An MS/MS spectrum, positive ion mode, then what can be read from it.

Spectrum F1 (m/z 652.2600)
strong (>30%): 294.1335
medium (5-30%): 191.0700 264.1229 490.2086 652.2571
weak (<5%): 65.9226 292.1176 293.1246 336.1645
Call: Ion formula probably C28H44NO16+. The selected precursor is its M+2 isotope peak. Confidence 0.52. Observed at 116 s.

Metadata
Sample origin: Tanacetum parthenium
Instrument: Orbitrap Fusion
Sample: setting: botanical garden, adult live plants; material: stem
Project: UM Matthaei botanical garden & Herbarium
Keywords: Plant peptides
